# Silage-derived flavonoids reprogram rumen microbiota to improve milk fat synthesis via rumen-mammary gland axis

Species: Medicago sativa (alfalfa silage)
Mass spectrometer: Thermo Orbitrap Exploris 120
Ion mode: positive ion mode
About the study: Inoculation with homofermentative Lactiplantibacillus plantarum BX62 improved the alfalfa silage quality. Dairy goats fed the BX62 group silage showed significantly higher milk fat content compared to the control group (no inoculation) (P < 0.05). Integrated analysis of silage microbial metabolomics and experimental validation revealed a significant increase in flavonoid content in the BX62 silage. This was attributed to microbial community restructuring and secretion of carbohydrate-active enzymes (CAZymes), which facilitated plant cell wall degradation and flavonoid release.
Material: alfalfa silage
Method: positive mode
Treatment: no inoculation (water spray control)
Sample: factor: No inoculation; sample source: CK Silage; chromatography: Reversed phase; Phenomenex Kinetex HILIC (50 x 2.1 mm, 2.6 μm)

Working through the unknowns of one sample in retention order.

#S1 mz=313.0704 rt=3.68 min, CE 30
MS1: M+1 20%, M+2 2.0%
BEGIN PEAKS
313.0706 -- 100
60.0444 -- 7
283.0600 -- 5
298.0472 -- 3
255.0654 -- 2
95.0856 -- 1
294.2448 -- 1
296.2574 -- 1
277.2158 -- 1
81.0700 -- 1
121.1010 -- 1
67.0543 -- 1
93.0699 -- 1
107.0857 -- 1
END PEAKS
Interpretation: C17H13O6+; most likely C17H12O6 as [M+H]+. No structure assigned.

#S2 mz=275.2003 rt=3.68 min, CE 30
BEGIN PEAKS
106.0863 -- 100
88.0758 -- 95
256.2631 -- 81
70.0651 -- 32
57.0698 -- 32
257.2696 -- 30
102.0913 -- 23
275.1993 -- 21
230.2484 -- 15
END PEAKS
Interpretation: Small ions: 70.0651 C4H8N+, 57.0698 C4H9+. The spectrum may be mixed.

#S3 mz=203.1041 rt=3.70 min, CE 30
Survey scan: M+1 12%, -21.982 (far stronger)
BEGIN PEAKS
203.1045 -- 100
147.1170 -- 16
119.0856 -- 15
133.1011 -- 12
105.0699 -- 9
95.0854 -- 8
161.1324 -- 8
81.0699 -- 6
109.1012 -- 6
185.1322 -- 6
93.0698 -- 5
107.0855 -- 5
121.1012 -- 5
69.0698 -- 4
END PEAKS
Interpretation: Small ions: 147.1170 C11H15+, 133.1011 C10H13+, 121.1012 C9H13+, 119.0856 C9H11+, 109.1012 C8H13+, 107.0855 C8H11+, 105.0699 C8H9+, 95.0854 C7H11+, 93.0698 C7H9+, 81.0699 C6H9+, 69.0698 C5H9+.

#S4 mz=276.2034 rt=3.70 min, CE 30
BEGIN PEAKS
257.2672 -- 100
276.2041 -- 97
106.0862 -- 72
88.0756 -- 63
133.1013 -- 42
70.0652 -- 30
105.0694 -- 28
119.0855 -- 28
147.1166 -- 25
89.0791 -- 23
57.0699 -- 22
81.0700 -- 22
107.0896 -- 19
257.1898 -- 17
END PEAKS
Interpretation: Small ions: 88.0756 C4H10NO+, 81.0700 C6H9+, 70.0652 C4H8N+, 57.0699 C4H9+. The spectrum may be mixed.

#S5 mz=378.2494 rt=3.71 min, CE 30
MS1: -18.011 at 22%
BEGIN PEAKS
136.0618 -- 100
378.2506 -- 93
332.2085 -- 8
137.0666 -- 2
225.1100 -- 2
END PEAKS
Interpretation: Best ion formula, uncertain: C19H32N5O3+. Estimated probability 0.69.
Peak assignments: m/z 378.2506 C19H32N5O3+ (precursor); m/z 332.2085 C17H26N5O2+ (loss of C2H6O); m/z 136.0618 C5H6N5+

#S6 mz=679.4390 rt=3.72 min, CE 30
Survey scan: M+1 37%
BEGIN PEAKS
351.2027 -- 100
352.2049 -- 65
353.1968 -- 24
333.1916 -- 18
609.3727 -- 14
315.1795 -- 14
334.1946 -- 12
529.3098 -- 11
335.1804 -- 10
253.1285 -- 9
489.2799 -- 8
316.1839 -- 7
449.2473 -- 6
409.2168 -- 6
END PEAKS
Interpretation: Best ion formula, uncertain: C36H64NaO10+. This ion alone may not settle the call.

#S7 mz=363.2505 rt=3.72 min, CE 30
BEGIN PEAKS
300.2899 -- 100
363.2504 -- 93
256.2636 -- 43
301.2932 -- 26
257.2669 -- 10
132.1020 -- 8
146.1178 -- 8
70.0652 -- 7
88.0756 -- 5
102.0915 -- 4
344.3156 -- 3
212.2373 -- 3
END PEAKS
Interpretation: Ion formula C20H36NaO4+; adduct and structure open. This ion alone may not settle the call. The spectrum may be mixed.

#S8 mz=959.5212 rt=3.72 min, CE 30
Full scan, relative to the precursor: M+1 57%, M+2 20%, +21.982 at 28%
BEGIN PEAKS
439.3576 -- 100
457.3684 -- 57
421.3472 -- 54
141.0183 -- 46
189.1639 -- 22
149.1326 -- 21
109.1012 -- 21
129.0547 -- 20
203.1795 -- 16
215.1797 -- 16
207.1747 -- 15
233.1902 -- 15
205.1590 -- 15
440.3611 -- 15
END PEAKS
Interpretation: [M+H]+ of C48H78O19; a weak lead is soyasaponin A3, CC1OC(OC2C(OC3C(OC4CCC5(C)C(CCC6(C)C5CC=C5C7CC(C)(C)C(O)C(O)C7(C)CCC56C)C4(C)CO)OC(C(=O)O)C(O)C3O)OC(CO)C(O)C2O)C(O)C(O)C1O or something close to it. Estimated probability 0.52.
Candidates for C48H78O19 [M+H]+, with the chance of each: CC1OC(OC2C(OC3C(OC4CCC5(C)C(CCC6(C)C5CC=C5C7CC(C)(CO)CC(O)C7(C)CCC56C)C4(C)CO)OC(C(=O)O)C(O)C3O)OC(CO)C(O)C2O)C(O)C(O)C1O, p=0.20; soyasaponin A3, CC1OC(OC2C(OC3C(OC4CCC5(C)C(CCC6(C)C5CC=C5C7CC(C)(C)C(O)C(O)C7(C)CCC56C)C4(C)CO)OC(C(=O)O)C(O)C3O)OC(CO)C(O)C2O)C(O)C(O)C1O, p=0.10; not listed, p=0.70
Peak assignments: m/z 457.3684 C30H49O3+; m/z 439.3576 C30H47O2+; m/z 421.3472 C30H45O+; m/z 233.1902 C16H25O+; m/z 215.1797 C16H23+; m/z 207.1747 C14H23O+; m/z 205.1590 C14H21O+; m/z 203.1795 C15H23+; m/z 189.1639 C14H21+; m/z 149.1326 C11H17+; m/z 141.0183 C6H5O4+; m/z 129.0547 C6H9O3+; m/z 109.1012 C8H13+

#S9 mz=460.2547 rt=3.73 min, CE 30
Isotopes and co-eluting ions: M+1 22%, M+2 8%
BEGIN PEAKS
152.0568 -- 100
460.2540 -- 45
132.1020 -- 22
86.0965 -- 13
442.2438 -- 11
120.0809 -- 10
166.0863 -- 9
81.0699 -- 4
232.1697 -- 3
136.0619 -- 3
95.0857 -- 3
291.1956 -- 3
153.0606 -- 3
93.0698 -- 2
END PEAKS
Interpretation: Precursor loses H2O to 442.2438. Small ions: 166.0863 C9H12NO2+, 132.1020 C6H14NO2+, 120.0809 C8H10N+, 86.0965 C5H12N+.

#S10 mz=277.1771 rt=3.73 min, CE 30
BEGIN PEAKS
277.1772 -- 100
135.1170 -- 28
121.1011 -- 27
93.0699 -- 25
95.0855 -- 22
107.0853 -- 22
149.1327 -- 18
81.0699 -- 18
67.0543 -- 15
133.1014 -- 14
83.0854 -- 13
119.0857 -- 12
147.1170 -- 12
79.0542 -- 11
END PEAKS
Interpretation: Best ion formula, uncertain: C15H26NaO3+. This scan alone may not settle the call. Estimated probability 0.73. The spectrum may be mixed.
Peak assignments: m/z 277.1772 C15H26NaO3+ (precursor); m/z 149.1327 C11H17+ (loss of C4H9NaO3); m/z 147.1170 C11H15+ (loss of C4H11NaO3); m/z 135.1170 C10H15+ (loss of C5H11NaO3); m/z 133.1014 C10H13+ (loss of C5H13NaO3); m/z 121.1011 C9H13+ (loss of C6H13NaO3); m/z 119.0857 C9H11+ (loss of C6H15NaO3); m/z 107.0853 C8H11+ (loss of C7H15NaO3); m/z 95.0855 C7H11+ (loss of C8H15NaO3); m/z 93.0699 C7H9+ (loss of C8H17NaO3); m/z 83.0854 C6H11+ (loss of C9H15NaO3); m/z 81.0699 C6H9+ (loss of C9H17NaO3); m/z 79.0542 C6H7+ (loss of C9H19NaO3); m/z 67.0543 C5H7+

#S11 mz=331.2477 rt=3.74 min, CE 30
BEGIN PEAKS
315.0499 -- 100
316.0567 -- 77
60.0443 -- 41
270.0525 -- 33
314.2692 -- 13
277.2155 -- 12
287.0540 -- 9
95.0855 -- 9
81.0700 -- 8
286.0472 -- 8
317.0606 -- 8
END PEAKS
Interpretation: Best ion formula, uncertain: C18H35O5+. This ion alone may not settle the call. The spectrum may be mixed.

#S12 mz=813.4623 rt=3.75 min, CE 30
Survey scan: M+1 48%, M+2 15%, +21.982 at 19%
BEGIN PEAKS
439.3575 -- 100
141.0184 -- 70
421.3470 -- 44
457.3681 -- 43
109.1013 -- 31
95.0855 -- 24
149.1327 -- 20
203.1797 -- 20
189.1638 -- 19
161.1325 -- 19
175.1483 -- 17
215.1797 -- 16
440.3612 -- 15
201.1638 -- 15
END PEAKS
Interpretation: [M+H]+ of C42H68O15; a weak lead is Kudzusaponin SA1, CC1(C)CC2C3=CCC4C5(C)CCC(OC6OC(C(=O)O)C(O)C(O)C6OC6OC(CO)C(O)C(O)C6O)C(C)(CO)C5CCC4(C)C3(C)CCC2(C)C(O)C1O or something close to it. Estimated probability 0.52.
Candidates for C42H68O15 [M+H]+, with the chance of each: Kudzusaponin SA1, CC1(C)CC2C3=CCC4C5(C)CCC(OC6OC(C(=O)O)C(O)C(O)C6OC6OC(CO)C(O)C(O)C6O)C(C)(CO)C5CCC4(C)C3(C)CCC2(C)C(O)C1O, p=0.09; CC1(CO)CCC2(CO)C(O)CC3(C)C(=CCC4C5(C)CCC(OC6OC(C(=O)O)C(O)C(OC7OC(CO)C(O)C(O)C7O)C6O)C(C)(C)C5CCC43C)C2C1, p=0.05; not listed, p=0.86
Peak assignments: m/z 457.3681 C30H49O3+; m/z 439.3575 C30H47O2+; m/z 421.3470 C30H45O+; m/z 215.1797 C16H23+; m/z 203.1797 C15H23+; m/z 201.1638 C15H21+; m/z 189.1638 C14H21+; m/z 175.1483 C13H19+; m/z 161.1325 C12H17+; m/z 149.1327 C11H17+; m/z 141.0184 C6H5O4+; m/z 109.1013 C8H13+; m/z 95.0855 C7H11+

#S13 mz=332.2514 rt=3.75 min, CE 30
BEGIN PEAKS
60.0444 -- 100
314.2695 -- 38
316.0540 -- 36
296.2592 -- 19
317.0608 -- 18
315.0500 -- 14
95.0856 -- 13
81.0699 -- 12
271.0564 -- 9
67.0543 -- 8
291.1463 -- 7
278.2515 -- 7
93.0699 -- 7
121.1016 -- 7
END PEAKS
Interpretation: Small ions: 121.1016 C9H13+, 95.0856 C7H11+, 93.0699 C7H9+, 81.0699 C6H9+, 67.0543 C5H7+, 60.0444 C2H6NO+. The spectrum may be mixed.

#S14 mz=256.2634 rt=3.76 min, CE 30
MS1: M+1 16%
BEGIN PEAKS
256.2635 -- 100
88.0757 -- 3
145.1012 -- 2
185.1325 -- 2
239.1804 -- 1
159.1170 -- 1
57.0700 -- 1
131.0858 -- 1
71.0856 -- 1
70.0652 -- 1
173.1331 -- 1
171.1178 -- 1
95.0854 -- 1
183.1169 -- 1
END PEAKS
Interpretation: [M+H]+ of C16H33NO; a weak lead is 4-Dodecylmorpholine, CCCCCCCCCCCCN1CCOCC1 or something close to it.

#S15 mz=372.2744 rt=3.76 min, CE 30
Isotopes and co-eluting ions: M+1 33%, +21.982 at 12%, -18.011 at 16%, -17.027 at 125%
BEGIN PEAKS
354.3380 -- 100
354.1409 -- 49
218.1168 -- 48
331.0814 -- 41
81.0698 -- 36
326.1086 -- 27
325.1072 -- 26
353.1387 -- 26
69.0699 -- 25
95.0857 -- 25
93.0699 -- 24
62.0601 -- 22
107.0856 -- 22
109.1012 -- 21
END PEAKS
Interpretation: Best ion formula, uncertain: C20H38NO5+. Estimated probability 0.55.
Peak assignments: m/z 109.1012 C8H13+; m/z 107.0856 C8H11+; m/z 95.0857 C7H11+; m/z 93.0699 C7H9+; m/z 81.0698 C6H9+; m/z 69.0699 C5H9+; m/z 62.0601 C2H8NO+

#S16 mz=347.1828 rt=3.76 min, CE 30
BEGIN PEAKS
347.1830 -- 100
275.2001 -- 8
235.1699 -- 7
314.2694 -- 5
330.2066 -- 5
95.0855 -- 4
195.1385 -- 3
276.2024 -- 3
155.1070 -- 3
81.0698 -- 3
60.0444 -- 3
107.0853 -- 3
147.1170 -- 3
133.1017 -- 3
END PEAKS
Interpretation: C18H28NaO5+; most likely C18H28O5 as [M+Na]+. No structure assigned. This scan alone may not settle the call. Estimated probability 0.91. The spectrum may be mixed.
Peak assignments: m/z 347.1830 C18H28NaO5+ (precursor); m/z 235.1699 C15H23O2+ (loss of C3H5NaO3); m/z 195.1385 C12H19O2+ (loss of C6H9NaO3); m/z 155.1070 C9H15O2+ (loss of C9H13NaO3); m/z 147.1170 C11H15+; m/z 133.1017 C10H13+; m/z 107.0853 C8H11+; m/z 95.0855 C7H11+; m/z 81.0698 C6H9+

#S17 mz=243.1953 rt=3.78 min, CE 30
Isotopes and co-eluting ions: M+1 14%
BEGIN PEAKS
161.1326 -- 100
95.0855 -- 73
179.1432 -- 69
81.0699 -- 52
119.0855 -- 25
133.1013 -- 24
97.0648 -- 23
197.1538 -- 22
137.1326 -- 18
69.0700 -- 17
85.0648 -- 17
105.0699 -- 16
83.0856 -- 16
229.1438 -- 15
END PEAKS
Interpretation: Tentatively the lipid FA 12:1;O ethyl ester (C14H26O3, [M+H]+). Estimated probability 0.65.
Peak assignments: m/z 197.1538 C12H21O2+ (loss of C2H6O); m/z 179.1432 C12H19O+ (loss of C2H8O2); m/z 161.1326 C12H17+ (loss of C2H10O3); m/z 137.1326 C10H17+ (loss of C4H10O3); m/z 133.1013 C10H13+ (loss of C4H14O3); m/z 119.0855 C9H11+ (loss of C5H16O3); m/z 105.0699 C8H9+ (loss of C6H18O3); m/z 97.0648 C6H9O+ (loss of C8H18O2); m/z 95.0855 C7H11+ (loss of C7H16O3); m/z 85.0648 C5H9O+ (loss of C9H18O2); m/z 83.0856 C6H11+ (loss of C8H16O3); m/z 81.0699 C6H9+ (loss of C8H18O3); m/z 69.0700 C5H9+ (loss of C9H18O3)

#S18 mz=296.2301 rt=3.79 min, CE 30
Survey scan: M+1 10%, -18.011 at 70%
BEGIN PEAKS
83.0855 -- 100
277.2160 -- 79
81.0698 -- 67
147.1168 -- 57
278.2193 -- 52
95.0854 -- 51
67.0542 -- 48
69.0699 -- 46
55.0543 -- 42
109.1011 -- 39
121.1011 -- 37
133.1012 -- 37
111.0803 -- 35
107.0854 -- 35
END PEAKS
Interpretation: Ion formula C18H31O3+; adduct and structure open. The selected precursor is its M+1 isotope peak. Estimated probability 0.98.

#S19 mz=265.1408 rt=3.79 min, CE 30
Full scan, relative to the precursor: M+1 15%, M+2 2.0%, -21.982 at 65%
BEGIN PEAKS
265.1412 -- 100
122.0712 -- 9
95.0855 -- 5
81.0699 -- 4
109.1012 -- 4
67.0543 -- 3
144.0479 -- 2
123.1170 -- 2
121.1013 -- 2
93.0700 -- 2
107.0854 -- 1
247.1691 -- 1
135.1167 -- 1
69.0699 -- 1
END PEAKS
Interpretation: C13H22NaO4+; most likely C13H22O4 as [M+Na]+. No structure assigned. Estimated probability 0.82.
Peak assignments: m/z 265.1412 C13H22NaO4+ (precursor); m/z 135.1167 C10H15+ (loss of C3H7NaO4); m/z 123.1170 C9H15+ (loss of C4H7NaO4); m/z 121.1013 C9H13+ (loss of C4H9NaO4); m/z 109.1012 C8H13+ (loss of C5H9NaO4); m/z 107.0854 C8H11+ (loss of C5H11NaO4); m/z 95.0855 C7H11+ (loss of C6H11NaO4); m/z 93.0700 C7H9+ (loss of C6H13NaO4); m/z 81.0699 C6H9+ (loss of C7H13NaO4); m/z 69.0699 C5H9+ (loss of C8H13NaO4); m/z 67.0543 C5H7+ (loss of C8H15NaO4)

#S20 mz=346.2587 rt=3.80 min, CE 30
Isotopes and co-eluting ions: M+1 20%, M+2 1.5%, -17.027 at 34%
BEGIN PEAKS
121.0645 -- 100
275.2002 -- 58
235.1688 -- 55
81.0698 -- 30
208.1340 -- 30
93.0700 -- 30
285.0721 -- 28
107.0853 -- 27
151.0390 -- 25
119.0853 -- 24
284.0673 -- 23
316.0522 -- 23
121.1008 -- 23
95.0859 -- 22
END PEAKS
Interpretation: C18H36NO5+; most likely C18H32O5 as [M+NH4]+. No structure assigned. This scan alone may not settle the call. Estimated probability 0.92.
Peak assignments: m/z 275.2002 C18H27O2+ (loss of H9NO3); m/z 235.1688 C15H23O2+ (loss of C3H13NO3); m/z 151.0390 C8H7O3+ (loss of C10H29NO2); m/z 121.1008 C9H13+; m/z 121.0645 C8H9O+; m/z 119.0853 C9H11+; m/z 107.0853 C8H11+; m/z 95.0859 C7H11+; m/z 93.0700 C7H9+; m/z 81.0698 C6H9+

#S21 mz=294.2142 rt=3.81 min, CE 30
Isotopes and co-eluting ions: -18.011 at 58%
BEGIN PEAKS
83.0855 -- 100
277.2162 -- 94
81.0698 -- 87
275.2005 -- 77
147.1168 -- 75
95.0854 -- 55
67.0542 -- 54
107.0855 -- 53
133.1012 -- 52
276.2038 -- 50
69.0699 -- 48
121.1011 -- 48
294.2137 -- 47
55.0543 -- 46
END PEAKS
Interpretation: Probably FA 18:4;O, C18H28O3, as [M+H]+. The selected precursor is its M+1 isotope peak. Estimated probability 0.76.

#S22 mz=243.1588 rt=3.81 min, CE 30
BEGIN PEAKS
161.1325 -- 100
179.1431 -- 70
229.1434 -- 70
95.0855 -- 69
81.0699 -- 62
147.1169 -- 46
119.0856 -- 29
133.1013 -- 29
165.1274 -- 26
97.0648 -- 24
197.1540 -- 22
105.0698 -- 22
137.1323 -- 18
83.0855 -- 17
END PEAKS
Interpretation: C13H23O4+; most likely C13H22O4 as [M+H]+. No structure assigned. Likely class: Fatty Acyls. Estimated probability 0.90. The spectrum may be mixed.
Peak assignments: m/z 229.1434 C12H21O4+ (loss of CH2); m/z 197.1540 C12H21O2+ (loss of CH2O2); m/z 179.1431 C12H19O+ (loss of CH2O2 + H2O); m/z 165.1274 C11H17O+ (loss of C2H6O3); m/z 161.1325 C12H17+ (loss of CH6O4); m/z 147.1169 C11H15+ (loss of C2H8O4); m/z 137.1323 C10H17+ (loss of C3H6O4); m/z 133.1013 C10H13+ (loss of C3H10O4); m/z 119.0856 C9H11+ (loss of C4H12O4); m/z 105.0698 C8H9+ (loss of C5H14O4); m/z 97.0648 C6H9O+ (loss of C7H14O3); m/z 95.0855 C7H11+ (loss of C6H12O4); m/z 83.0855 C6H11+ (loss of C7H12O4); m/z 81.0699 C6H9+ (loss of C7H14O4)

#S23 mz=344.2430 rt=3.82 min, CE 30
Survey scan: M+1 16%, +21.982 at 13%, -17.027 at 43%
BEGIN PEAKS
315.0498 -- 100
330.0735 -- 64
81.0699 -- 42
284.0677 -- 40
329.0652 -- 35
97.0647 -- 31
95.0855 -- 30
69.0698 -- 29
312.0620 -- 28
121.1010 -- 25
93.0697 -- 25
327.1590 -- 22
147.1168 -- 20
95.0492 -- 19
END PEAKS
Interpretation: Best ion formula, uncertain: C18H34NO5+. The call may need more than this one scan. Estimated probability 0.75.
Peak assignments: m/z 147.1168 C11H15+ (loss of C7H19NO5); m/z 121.1010 C9H13+; m/z 97.0647 C6H9O+; m/z 95.0855 C7H11+; m/z 95.0492 C6H7O+; m/z 93.0697 C7H9+; m/z 81.0699 C6H9+; m/z 69.0698 C5H9+

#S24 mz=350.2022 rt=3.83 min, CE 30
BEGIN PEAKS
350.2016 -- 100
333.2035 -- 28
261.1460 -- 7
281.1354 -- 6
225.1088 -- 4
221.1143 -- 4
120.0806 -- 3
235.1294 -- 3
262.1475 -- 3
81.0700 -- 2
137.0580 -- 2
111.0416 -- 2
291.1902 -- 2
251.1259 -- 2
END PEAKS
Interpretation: Best ion formula, uncertain: C18H30NaO5+. The selected precursor is its M+1 isotope peak.

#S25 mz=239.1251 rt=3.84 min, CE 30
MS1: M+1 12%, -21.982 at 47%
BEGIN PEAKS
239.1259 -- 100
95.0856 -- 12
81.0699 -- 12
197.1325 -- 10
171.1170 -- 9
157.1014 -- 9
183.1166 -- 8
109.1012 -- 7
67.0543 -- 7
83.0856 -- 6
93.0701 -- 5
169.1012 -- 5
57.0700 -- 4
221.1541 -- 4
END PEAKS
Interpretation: C11H20NaO4+; most likely C11H20O4 as [M+Na]+. No structure assigned. Estimated probability 0.72.
Peak assignments: m/z 239.1259 C11H20NaO4+ (precursor); m/z 109.1012 C8H13+ (loss of C3H7NaO4); m/z 95.0856 C7H11+ (loss of C4H9NaO4); m/z 93.0701 C7H9+ (loss of C4H11NaO4); m/z 83.0856 C6H11+ (loss of C5H9NaO4); m/z 81.0699 C6H9+ (loss of C5H11NaO4); m/z 67.0543 C5H7+ (loss of C6H13NaO4); m/z 57.0700 C4H9+ (loss of C7H11NaO4)

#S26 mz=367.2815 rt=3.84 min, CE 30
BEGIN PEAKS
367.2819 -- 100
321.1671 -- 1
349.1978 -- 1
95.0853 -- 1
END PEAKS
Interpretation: Best ion formula, uncertain: C20H40NaO4+. This scan alone may not settle the call. The spectrum may be mixed.

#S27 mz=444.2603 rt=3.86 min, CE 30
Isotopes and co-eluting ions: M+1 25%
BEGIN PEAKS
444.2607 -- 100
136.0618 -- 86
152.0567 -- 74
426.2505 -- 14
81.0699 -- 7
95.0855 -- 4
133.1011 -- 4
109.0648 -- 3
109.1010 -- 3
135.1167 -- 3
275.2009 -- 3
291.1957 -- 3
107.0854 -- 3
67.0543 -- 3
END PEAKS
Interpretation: Precursor loses H2O to 426.2505. Ranked ion formulas (unconfirmed): C23H34N5O4+ (score 0.86, explains 97%). If right, neutral C23H33N5O4, [M+H]+. If C23H34N5O4+: fragment formulas: 426.2505 C23H32N5O3+, 152.0567 C5H6N5O+, 136.0618 C5H6N5+, 133.1011 C10H13+, 109.0648 C7H9O+, 95.0855 C7H11+, 81.0699 C6H9+.

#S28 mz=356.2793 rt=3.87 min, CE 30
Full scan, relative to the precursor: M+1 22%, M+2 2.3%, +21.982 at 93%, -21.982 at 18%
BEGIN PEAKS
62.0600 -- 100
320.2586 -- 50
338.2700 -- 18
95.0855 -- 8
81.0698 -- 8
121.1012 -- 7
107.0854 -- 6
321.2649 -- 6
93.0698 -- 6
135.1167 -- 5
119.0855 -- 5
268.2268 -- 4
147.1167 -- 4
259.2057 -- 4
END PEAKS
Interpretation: Tentatively the lipid NAE 18:2;O2 (C20H37NO4, [M+H]+). Estimated probability 0.79.
Peak assignments: m/z 338.2700 C20H36NO3+ (loss of H2O); m/z 320.2586 C20H34NO2+ (loss of 2 H2O); m/z 268.2268 C16H30NO2+ (loss of C4H8O2); m/z 259.2057 C18H27O+ (loss of C2H11NO3); m/z 147.1167 C11H15+; m/z 135.1167 C10H15+; m/z 121.1012 C9H13+; m/z 119.0855 C9H11+; m/z 107.0854 C8H11+; m/z 95.0855 C7H11+; m/z 93.0698 C7H9+; m/z 81.0698 C6H9+; m/z 62.0600 C2H8NO+

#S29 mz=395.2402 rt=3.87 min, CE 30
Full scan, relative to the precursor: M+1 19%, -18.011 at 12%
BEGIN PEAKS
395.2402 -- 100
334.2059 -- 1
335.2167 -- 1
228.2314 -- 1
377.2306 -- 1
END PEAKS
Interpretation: Best ion formula, uncertain: C20H36NaO6+.
